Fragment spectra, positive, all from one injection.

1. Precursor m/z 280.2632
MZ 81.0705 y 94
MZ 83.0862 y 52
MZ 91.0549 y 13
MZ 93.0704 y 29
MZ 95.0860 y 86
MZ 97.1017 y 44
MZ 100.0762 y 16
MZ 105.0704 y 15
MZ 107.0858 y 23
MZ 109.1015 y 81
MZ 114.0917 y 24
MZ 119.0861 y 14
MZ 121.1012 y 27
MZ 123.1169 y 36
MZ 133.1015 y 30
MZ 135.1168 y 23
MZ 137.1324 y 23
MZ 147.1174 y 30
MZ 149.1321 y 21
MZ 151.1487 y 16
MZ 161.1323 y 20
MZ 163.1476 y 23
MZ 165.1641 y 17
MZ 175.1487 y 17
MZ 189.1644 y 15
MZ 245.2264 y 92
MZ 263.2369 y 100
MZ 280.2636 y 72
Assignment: A weak lead: FA 18:2 amide, C18H33NO, [M+H]+. Retention 653 s.

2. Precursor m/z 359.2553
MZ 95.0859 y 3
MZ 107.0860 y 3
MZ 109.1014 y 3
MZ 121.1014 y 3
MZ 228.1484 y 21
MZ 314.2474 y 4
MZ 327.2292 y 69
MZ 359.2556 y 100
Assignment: Main product ions: 327.2292 C20H32NaO2+, 109.1014 C8H13+, 95.0859 C7H11+. C21H36NaO3+; most likely C21H36O3 as [M+Na]+. No structure assigned. Retention 634 s.

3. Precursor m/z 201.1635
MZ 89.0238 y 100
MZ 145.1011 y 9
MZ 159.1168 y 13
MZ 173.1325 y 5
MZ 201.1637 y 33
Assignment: Composition C15H21+; not identified further. Much of the strong signal is not assigned to this ion. Retention 645 s.

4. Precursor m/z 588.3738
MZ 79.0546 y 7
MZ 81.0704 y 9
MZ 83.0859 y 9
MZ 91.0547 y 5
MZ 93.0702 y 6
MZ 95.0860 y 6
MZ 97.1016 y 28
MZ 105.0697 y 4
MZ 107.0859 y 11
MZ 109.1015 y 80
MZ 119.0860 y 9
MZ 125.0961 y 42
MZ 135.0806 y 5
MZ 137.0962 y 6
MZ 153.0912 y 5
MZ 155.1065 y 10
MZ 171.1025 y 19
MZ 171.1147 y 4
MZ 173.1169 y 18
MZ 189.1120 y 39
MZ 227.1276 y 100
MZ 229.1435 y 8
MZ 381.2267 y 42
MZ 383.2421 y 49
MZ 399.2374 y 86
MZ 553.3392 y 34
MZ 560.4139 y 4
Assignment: Tentative composition C30H54NO10+. Retention 612 s.

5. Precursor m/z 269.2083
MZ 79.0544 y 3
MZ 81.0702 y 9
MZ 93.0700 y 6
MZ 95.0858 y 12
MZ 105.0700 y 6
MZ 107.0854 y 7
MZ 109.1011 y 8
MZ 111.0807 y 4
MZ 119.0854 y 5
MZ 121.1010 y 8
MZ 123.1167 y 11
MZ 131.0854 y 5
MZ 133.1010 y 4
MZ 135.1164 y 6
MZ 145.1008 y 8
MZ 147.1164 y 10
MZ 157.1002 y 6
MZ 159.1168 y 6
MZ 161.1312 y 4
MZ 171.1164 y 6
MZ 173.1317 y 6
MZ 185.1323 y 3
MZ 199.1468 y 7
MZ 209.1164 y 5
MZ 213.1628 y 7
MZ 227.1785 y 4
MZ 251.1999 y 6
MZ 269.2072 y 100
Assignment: Unknown. Retention 617 s.

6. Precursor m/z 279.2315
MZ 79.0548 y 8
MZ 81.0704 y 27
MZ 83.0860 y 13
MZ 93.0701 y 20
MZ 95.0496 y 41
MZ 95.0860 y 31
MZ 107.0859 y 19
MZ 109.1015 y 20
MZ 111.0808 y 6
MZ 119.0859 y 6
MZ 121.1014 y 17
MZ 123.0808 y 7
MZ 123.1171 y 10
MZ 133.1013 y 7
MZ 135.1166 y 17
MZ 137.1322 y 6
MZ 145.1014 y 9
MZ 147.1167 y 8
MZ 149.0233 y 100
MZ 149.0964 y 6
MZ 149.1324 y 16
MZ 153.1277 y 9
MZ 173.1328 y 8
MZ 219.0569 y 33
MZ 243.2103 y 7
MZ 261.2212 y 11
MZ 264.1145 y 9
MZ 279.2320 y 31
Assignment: Fragments: 109.1015 C8H13+, 107.0859 C8H11+, 95.0860 C7H11+, 95.0496 C6H7O+, 93.0701 C7H9+, 81.0704 C6H9+. Composition C18H31O2+; not identified further. Retention 637 s.

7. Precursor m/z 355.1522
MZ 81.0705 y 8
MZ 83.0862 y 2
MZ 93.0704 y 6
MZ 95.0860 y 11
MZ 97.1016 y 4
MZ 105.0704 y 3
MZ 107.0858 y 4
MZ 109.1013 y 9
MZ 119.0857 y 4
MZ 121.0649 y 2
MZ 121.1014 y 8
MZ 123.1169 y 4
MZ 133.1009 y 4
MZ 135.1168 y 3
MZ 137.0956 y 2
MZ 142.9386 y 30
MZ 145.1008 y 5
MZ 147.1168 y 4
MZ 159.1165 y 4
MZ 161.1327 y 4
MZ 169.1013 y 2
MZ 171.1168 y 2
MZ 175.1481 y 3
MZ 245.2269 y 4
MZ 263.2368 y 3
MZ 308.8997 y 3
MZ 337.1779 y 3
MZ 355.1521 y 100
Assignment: Fragments with one fitting formula: 161.1327 C12H17+, 147.1168 C11H15+, 123.1169 C9H15+, 121.1014 C9H13+, 109.1013 C8H13+, 95.0860 C7H11+, 93.0704 C7H9+, 81.0705 C6H9+. Retention 613 s.

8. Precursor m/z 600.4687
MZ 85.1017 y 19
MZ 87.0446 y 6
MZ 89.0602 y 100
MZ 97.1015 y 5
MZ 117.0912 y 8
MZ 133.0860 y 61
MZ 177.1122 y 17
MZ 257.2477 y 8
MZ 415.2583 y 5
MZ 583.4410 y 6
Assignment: [M+NH4]+ of C30H62O10; probably Polidocanol, CCCCCCCCCCCCOCCOCCOCCOCCOCCOCCOCCOCCOCCO or a near isomer. Retention 664 s.
Ranked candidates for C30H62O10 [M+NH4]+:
  Polidocanol, CCCCCCCCCCCCOCCOCCOCCOCCOCCOCCOCCOCCOCCO, p=0.85
  not listed, p=0.15

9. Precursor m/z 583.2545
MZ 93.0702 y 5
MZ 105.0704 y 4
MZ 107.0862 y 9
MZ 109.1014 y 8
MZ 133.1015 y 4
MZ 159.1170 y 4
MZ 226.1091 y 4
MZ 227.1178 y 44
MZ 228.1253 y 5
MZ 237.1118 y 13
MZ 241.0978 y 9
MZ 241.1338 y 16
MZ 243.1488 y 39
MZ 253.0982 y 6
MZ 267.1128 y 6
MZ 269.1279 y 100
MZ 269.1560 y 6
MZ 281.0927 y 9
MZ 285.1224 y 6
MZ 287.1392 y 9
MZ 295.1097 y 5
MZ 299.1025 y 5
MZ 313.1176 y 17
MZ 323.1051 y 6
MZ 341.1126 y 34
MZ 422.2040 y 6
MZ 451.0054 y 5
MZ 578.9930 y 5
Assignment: C33H35N4O6+; most likely C33H34N4O6 as [M+H]+. No structure assigned. Retention 610 s.

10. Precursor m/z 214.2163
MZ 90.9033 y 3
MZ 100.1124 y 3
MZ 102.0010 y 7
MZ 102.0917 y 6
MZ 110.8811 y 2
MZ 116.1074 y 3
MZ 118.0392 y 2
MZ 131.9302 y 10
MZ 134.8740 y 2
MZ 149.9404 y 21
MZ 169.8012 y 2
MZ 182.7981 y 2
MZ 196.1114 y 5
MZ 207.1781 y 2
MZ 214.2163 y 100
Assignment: Peaks explained: 116.1074 C6H14NO+, 102.0917 C5H12NO+. Tentative composition C13H28NO+. Retention 618 s.

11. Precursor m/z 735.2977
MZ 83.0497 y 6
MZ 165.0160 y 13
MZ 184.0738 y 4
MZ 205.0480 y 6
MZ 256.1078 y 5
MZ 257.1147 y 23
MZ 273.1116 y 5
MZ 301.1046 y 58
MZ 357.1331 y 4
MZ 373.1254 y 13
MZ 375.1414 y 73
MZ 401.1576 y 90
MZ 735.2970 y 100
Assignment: C38H48NaO13+; most likely C38H48O13 as [M+Na]+. No structure assigned. Another ion of the same compound would help confirm this. Retention 622 s.

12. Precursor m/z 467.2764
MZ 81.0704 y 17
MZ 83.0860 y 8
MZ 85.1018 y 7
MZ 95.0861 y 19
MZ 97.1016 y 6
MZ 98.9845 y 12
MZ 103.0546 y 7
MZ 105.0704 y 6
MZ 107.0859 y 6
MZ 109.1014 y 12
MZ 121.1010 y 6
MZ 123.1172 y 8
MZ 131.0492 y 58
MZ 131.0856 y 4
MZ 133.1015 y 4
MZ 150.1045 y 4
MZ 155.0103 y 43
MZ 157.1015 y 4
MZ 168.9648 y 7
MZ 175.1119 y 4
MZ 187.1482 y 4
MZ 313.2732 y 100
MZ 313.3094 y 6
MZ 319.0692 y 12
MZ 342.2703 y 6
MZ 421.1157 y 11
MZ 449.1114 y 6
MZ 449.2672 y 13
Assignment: Fragment formulas: 155.0103 C3H8O5P+, 131.0492 C9H7O+, 95.0861 C7H11+, 81.0704 C6H9+. Tentative composition C22H44O8P+. Retention 632 s.

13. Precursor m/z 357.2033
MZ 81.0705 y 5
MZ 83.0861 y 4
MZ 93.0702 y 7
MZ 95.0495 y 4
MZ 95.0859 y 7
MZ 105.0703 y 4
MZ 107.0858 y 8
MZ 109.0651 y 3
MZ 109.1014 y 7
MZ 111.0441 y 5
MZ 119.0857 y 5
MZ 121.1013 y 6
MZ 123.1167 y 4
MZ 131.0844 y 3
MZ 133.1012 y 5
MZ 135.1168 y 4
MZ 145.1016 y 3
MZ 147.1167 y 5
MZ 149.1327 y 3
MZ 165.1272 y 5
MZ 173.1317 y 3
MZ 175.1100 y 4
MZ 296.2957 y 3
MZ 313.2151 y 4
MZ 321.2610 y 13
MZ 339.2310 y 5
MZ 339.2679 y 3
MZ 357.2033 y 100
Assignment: C20H30NaO4+; most likely C20H30O4 as [M+Na]+. No structure assigned. Retention 626 s.

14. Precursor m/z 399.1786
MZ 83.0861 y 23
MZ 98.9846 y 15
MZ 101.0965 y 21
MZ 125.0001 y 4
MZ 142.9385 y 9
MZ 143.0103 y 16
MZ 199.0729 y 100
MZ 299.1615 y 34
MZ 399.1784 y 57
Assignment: Fragments with one fitting formula: 101.0965 C6H13O+, 83.0861 C6H11+. Retention 625 s.

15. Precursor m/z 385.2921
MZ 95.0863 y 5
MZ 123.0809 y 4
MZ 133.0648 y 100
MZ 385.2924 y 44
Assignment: Composition C20H42NaO5+; not identified further. Another ion of the same compound would help confirm this. Retention 645 s.

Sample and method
Source given for the study: environmental samples
Mass spectrometer: Q Exactive
Preparation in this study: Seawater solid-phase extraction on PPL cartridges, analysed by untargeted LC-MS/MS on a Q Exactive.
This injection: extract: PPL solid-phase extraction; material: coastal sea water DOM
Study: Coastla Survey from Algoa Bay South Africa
